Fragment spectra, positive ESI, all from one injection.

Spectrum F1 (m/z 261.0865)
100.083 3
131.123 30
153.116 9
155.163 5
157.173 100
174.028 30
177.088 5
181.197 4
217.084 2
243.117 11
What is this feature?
The ion is C8H18N2NaO4S+. A better scan would help confirm this. Much of the strong signal is not assigned to this ion. RT = 1.8 min

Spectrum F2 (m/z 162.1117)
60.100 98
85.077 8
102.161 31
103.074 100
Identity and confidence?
Tentative composition C7H16NO3+. A better scan would help confirm this. Much of the strong signal is not assigned to this ion. RT = 1.9 min

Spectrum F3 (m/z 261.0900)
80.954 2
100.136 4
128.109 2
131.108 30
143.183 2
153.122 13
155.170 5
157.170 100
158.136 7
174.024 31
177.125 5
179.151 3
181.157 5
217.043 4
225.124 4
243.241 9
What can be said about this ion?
Tentative composition C8H18N2NaO4S+. A better scan would help confirm this. Much of the strong signal is not assigned to this ion. RT = 1.9 min

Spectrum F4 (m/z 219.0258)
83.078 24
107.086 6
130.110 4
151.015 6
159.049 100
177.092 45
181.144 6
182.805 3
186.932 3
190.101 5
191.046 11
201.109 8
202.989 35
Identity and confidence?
Reads as inorganic or metal-containing ion. A better scan would help confirm this. RT = 1.9 min

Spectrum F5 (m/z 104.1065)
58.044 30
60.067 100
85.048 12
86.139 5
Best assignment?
The ion is C5H14NO+. A better scan would help confirm this. Much of the strong signal is not assigned to this ion. RT = 1.9 min

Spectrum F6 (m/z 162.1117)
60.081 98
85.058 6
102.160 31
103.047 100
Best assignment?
Tentative composition C7H16NO3+. A better scan would help confirm this. Much of the strong signal is not assigned to this ion. RT = 1.9 min

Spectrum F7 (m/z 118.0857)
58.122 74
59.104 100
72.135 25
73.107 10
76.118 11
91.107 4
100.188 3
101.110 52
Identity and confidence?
The ion is C5H12NO2+. A better scan would help confirm this. Much of the strong signal is not assigned to this ion. RT = 1.9 min

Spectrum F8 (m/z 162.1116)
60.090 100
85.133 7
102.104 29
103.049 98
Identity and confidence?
The ion is C7H16NO3+. A better scan would help confirm this. Much of the strong signal is not assigned to this ion. RT = 1.9 min

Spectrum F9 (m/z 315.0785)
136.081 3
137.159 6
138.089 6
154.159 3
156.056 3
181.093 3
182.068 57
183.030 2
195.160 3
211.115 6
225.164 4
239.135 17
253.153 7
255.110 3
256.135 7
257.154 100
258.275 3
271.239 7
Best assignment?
Tentative composition C10H16N2NaO8+. A better scan would help confirm this. Much of the strong signal is not assigned to this ion. RT = 1.9 min

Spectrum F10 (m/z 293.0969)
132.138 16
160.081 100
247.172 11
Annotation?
The ion is C10H17N2O8+. A better scan would help confirm this. RT = 2.0 min

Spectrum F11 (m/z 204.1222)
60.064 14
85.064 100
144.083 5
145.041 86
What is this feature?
The ion is C9H18NO4+. A better scan would help confirm this. Much of the strong signal is not assigned to this ion. RT = 2.0 min

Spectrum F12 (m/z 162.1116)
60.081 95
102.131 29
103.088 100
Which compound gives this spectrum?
Tentative composition C7H16NO3+. A better scan would help confirm this. Much of the strong signal is not assigned to this ion. RT = 2.1 min

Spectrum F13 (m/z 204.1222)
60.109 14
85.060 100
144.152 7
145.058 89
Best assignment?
The ion is C9H18NO4+. A better scan would help confirm this. Much of the strong signal is not assigned to this ion. RT = 2.1 min

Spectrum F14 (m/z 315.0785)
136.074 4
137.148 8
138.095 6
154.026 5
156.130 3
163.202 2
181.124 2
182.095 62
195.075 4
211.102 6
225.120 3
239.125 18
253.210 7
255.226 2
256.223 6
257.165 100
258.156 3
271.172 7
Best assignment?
Tentative composition C10H16N2NaO8+. A better scan would help confirm this. Much of the strong signal is not assigned to this ion. RT = 2.4 min

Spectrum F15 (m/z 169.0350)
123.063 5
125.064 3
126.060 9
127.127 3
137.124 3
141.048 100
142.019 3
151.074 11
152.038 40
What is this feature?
Tentative composition C5H5N4O3+. A better scan would help confirm this. Much of the strong signal is not assigned to this ion. RT = 2.9 min

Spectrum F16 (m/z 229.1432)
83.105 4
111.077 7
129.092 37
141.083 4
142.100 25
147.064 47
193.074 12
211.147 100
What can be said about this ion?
Tentative composition C12H21O4+. A better scan would help confirm this. Much of the strong signal is not assigned to this ion. RT = 3.1 min

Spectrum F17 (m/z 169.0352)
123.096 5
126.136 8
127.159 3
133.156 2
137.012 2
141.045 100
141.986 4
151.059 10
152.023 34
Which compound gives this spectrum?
The ion is C5H5N4O3+. A better scan would help confirm this. Much of the strong signal is not assigned to this ion. RT = 3.5 min

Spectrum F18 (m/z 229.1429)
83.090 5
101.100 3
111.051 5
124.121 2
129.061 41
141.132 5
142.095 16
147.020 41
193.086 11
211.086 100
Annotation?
Tentative composition C12H21O4+. A better scan would help confirm this. Much of the strong signal is not assigned to this ion. RT = 3.8 min

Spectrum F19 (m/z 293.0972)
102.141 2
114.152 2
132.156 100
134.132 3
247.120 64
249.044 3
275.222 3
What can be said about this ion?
Tentative composition C10H17N2O8+. This ion alone may not settle the call. Much of the strong signal is not assigned to this ion. RT = 4.3 min

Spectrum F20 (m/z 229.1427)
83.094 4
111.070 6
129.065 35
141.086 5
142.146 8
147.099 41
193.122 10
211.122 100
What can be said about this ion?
Tentative composition C12H21O4+. A better scan would help confirm this. Much of the strong signal is not assigned to this ion. RT = 4.5 min

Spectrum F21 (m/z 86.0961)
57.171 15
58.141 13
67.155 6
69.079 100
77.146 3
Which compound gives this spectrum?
Tentative composition C5H12N+. A better scan would help confirm this. Much of the strong signal is not assigned to this ion. RT = 4.6 min

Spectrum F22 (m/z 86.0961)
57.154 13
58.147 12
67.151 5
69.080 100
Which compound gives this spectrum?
Tentative composition C5H12N+. A better scan would help confirm this. Much of the strong signal is not assigned to this ion. RT = 4.6 min

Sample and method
Source: Homo sapiens
MS platform: LTQ Orbitrap Velos (Thermo Scientific)
Material: maternal plasma
Data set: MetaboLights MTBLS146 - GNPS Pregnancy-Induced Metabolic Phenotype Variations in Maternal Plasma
